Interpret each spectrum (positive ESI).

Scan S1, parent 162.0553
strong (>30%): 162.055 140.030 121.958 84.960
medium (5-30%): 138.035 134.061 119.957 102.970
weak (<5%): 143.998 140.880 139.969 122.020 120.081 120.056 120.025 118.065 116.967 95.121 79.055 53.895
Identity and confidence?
Small ions: 118.065 C8H8N+. It comes off at 12.1 min.

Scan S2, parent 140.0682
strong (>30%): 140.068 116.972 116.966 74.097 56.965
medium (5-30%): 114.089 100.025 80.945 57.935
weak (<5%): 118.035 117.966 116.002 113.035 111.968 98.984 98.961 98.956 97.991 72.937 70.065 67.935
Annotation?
Small ions: 70.065 C4H8N+. It comes off at 12.4 min.

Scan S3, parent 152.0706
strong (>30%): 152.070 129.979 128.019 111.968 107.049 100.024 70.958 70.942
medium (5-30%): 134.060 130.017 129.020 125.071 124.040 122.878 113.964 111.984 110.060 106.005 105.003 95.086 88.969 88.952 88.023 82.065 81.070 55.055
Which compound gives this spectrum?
Fragment formulas: 134.060 C8H8NO+, 107.049 C7H7O+. The ion is C8H10NO2+. Much of the strong signal is not assigned to this ion. It comes off at 12.5 min.

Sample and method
Species: Escherichia coli
Acquired on: Q Exactive
Preparation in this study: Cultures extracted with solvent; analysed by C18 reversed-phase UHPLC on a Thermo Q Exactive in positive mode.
Method: C18 RP-UHPLC positive, Q Exactive
Dataset: cheese cultures - Jan 2018
Tags: cheese, bacteria, fungi, untargeted
